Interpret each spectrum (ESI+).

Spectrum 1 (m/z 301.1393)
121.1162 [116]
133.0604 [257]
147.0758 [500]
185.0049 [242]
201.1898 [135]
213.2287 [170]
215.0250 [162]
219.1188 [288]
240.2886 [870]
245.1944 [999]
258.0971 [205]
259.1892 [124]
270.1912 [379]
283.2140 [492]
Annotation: Best ion formula, uncertain: C16H22NaO4+. This scan alone may not settle the call. Retention time: 1782 s.

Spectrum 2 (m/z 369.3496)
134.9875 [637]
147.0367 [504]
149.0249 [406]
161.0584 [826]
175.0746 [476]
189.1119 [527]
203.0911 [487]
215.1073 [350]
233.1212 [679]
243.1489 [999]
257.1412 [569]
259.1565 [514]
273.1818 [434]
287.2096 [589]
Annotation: Ion formula C27H45+; adduct and structure open. This scan alone may not settle the call. Much of the strong signal is not assigned to this ion. Retention time: 1783 s.

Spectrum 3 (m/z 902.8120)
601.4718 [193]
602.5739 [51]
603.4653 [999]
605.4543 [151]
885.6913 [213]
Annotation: Best ion formula, uncertain: C57H108NO6+. Much of the strong signal is not assigned to this ion. Retention time: 1788 s.

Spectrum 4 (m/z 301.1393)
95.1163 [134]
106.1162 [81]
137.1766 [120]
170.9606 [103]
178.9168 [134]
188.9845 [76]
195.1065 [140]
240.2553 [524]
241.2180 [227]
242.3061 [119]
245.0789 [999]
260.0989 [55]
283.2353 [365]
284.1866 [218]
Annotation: Best ion formula, uncertain: C16H22NaO4+. Retention time: 1790 s.

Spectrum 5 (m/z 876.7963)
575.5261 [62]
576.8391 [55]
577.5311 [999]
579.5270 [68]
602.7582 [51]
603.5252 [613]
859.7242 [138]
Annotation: Ion formula C55H106NO6+; adduct and structure open. This scan alone may not settle the call. Retention time: 1791 s.

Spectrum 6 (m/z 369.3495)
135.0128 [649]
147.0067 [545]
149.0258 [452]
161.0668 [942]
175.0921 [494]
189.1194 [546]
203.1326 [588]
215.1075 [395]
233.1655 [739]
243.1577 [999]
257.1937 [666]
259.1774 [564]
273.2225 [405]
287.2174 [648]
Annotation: Ion formula C27H45+; adduct and structure open. This scan alone may not settle the call. Much of the strong signal is not assigned to this ion. Retention time: 1792 s.

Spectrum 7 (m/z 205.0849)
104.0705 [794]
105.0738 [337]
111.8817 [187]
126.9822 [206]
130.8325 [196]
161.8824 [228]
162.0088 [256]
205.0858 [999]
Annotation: Ion formula C12H13O3+; adduct and structure open. This scan alone may not settle the call. Retention time: 1796 s.

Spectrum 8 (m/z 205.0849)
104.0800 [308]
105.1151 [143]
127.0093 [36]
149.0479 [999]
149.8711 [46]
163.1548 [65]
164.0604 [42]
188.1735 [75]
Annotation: Reads as siloxane background ion. This scan alone may not settle the call. (p = 0.93). Retention time: 1796 s.

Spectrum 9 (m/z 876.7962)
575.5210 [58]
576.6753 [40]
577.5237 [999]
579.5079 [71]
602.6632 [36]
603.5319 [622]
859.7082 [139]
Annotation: Ion formula C55H106NO6+; adduct and structure open. Retention time: 1801 s.

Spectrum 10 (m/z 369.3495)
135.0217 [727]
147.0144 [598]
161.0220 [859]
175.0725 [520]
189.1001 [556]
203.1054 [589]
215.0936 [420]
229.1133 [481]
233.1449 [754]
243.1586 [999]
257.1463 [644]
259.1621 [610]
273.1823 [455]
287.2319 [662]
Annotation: Ion formula C27H45+; adduct and structure open. This scan alone may not settle the call. Much of the strong signal is not assigned to this ion. Retention time: 1801 s.

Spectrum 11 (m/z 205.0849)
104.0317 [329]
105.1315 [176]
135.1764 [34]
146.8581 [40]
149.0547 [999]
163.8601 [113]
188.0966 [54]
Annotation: Ion formula C12H13O3+; adduct and structure open. This scan alone may not settle the call. Much of the strong signal is not assigned to this ion. Retention time: 1805 s.

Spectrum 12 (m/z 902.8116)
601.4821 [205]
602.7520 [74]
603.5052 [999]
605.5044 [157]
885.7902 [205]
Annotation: Ion formula C57H108NO6+; adduct and structure open. This scan alone may not settle the call. Much of the strong signal is not assigned to this ion. Retention time: 1806 s.

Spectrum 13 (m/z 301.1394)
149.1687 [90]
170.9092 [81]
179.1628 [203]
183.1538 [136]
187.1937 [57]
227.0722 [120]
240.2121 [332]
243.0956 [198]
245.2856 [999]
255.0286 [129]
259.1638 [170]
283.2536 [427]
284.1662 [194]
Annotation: Best ion formula, uncertain: C16H22NaO4+. This scan alone may not settle the call. Retention time: 1809 s.

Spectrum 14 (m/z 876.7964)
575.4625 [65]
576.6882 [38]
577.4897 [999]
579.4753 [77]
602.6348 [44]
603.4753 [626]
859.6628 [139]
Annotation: Ion formula C55H106NO6+; adduct and structure open. This scan alone may not settle the call. Much of the strong signal is not assigned to this ion. Retention time: 1811 s.

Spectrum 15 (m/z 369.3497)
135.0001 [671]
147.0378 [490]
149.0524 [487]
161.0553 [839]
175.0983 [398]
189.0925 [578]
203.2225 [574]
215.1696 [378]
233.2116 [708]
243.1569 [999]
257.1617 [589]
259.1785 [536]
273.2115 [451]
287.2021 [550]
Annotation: Ion formula C27H45+; adduct and structure open. This scan alone may not settle the call. Much of the strong signal is not assigned to this ion. Retention time: 1811 s.

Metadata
Species: Homo sapiens
Mass spectrometer: LTQ Velos ETD
Study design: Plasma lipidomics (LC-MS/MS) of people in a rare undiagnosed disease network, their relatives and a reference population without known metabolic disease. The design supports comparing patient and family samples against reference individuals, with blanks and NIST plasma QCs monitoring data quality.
Material: blood plasma
Clinical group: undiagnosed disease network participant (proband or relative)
Method: LC-MS/MS lipidomics positive mode
Project: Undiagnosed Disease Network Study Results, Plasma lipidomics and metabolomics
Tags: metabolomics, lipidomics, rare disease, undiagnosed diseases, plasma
